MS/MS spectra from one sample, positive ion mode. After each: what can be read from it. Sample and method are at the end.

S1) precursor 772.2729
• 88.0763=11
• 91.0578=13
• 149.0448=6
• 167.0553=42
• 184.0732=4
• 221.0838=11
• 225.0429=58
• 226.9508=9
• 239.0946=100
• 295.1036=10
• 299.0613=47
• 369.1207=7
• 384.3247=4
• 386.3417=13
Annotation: Reads as siloxane background ion. Estimated probability 0.95. RT 1499 s.

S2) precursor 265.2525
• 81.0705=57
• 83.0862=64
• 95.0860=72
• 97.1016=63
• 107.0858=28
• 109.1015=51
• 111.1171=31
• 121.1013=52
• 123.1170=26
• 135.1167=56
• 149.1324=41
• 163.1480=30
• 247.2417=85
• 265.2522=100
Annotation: Peaks explained: 97.1016 C7H13+, 95.0860 C7H11+, 83.0862 C6H11+, 81.0705 C6H9+. Ion formula C18H33O+; adduct and structure open. Class: Fatty Acyls. Estimated probability 1.00. RT 1500 s.

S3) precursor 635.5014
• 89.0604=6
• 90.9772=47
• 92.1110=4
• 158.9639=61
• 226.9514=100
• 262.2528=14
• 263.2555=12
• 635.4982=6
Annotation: Reads as inorganic or metal-containing ion. Estimated probability 0.80. RT 1495 s.

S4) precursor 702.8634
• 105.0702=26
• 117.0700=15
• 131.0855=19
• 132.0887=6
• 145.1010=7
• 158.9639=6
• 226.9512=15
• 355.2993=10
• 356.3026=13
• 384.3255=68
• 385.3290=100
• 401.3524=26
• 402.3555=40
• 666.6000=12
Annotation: Small ions: 131.0855 C10H11+, 117.0700 C9H9+, 105.0702 C8H9+. No confident formula. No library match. RT 1499 s.

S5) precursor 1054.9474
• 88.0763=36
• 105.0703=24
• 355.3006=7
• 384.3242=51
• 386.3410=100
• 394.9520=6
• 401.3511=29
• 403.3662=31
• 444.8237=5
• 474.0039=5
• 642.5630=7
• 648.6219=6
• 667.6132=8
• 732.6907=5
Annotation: Small ions: 105.0703 C8H9+, 88.0763 C4H10NO+. No confident formula. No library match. RT 1494 s.

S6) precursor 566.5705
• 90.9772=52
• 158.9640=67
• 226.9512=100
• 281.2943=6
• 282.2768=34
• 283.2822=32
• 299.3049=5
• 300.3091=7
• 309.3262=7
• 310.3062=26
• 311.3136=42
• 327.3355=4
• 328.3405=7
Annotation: Tentative composition C36H73N2O2+. What was isolated is the M+1 isotope of that ion. RT 1495 s.

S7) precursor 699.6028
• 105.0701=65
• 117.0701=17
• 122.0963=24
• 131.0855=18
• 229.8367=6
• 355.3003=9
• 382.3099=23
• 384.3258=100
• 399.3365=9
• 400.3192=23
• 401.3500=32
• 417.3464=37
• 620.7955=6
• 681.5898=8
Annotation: Main product ions: 131.0855 C10H11+, 122.0963 C8H12N+, 105.0701 C8H9+. Tentative composition C44H79N2O4+. Estimated probability 0.64. RT 1499 s.
Ranked candidates for C44H78N2O4 [M+H]+: CCCCCCC(O)CC=CCCCCCCCC(=O)NCc1cccc(CNC(=O)CCCCCCCCCCC(O)CCCCCC)c1 (in silico) (0.15); not listed (0.85)

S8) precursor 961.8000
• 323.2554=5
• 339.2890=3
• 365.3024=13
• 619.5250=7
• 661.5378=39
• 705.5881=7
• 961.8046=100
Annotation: Peaks explained: 705.5881 C40H81O9+, 339.2890 C19H40NaO3+. Tentative composition C57H110NaO9+. RT 1495 s.

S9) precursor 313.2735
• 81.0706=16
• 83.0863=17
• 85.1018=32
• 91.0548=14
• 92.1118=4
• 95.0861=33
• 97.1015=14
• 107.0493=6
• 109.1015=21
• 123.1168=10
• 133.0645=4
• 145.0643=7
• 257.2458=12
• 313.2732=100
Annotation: Peaks explained: 109.1015 C8H13+, 95.0861 C7H11+, 91.0548 C7H7+, 85.1018 C6H13+, 83.0863 C6H11+, 81.0706 C6H9+. Likely the lipid MG 16:0 (C19H38O4, [M+H-H2O]+). Estimated probability 0.80. RT 1498 s.

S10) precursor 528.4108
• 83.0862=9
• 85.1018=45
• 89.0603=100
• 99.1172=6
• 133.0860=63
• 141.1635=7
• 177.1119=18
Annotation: Fragments: 177.1119 C8H17O4+, 133.0860 C6H13O3+, 89.0603 C4H9O2+, 85.1018 C6H13+. [M+NH4]+ of C26H54O9; a weak lead is CCCCCCCCCCOCCOCCOCCOCCOCCOCCOCCOCCO or something close to it. Estimated probability 0.52. RT 1495 s.
Ranked candidates for C26H54O9 [M+NH4]+: CCCCCCCCCCOCCOCCOCCOCCOCCOCCOCCOCCO (0.47); CC(C)CCCCCCCOCCOCCOCCOCCOCCOCCOCCOCCO (0.08); CCCCCC(CCC)COCCOCCOCCOCCOCCOCCOCCOCCO (0.04); not listed (0.41)

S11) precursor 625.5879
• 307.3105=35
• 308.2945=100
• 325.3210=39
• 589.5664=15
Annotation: Ion formula C38H77N2O4+; adduct and structure open. RT 1496 s.

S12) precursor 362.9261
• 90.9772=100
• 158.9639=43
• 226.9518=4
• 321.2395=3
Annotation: Probably not a sample metabolite as such: salt cluster ion, C5H5O10Na6+. Estimated probability 0.94. RT 1495 s.

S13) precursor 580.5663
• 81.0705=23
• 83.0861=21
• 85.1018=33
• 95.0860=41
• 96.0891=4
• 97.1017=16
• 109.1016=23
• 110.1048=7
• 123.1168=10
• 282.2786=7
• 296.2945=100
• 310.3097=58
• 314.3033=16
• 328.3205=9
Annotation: Assigned ions: 109.1016 C8H13+, 95.0860 C7H11+, 85.1018 C6H13+, 81.0705 C6H9+. Ion formula C37H74NO3+; adduct and structure open. RT 1496 s.

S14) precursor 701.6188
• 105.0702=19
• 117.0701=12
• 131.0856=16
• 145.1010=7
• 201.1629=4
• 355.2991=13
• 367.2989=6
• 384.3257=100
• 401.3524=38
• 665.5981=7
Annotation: Peaks explained: 131.0856 C10H11+, 117.0701 C9H9+, 105.0702 C8H9+. Tentative composition C44H81N2O4+. Class: Fatty Acyls. Estimated probability 0.67. RT 1496 s.
Ranked candidates for C44H80N2O4 [M+H]+: CCCCCCC(O)CCCCCCCCCCC(=O)NCc1cccc(CNC(=O)CCCCCCCCCCC(O)CCCCCC)c1 (0.42); not listed (0.58)

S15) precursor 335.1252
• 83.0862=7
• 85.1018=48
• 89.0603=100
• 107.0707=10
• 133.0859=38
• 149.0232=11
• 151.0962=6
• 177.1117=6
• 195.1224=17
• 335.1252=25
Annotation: [M+Na]+ of C19H20O4; a weak lead is c1cc(OCC2CO2)ccc1Cc1ccc(OCC2CO2)cc1 or something close to it. Class: Benzene and substituted derivatives. Another ion of the same compound would help confirm this. Estimated probability 0.53. RT 1499 s.

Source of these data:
Species: Homo sapiens
Instrument: Exactive (Thermo Scientific)
This injection: treatment: palmitate; material: hepatoma cells; strain: HepG2; extract: chloroform/methanol
Dataset: MetaboLights MTBLS582 - GNPS Global Analyses of Selective Insulin Resistance in Hepatocytes due to Palmitate Lipotoxicity
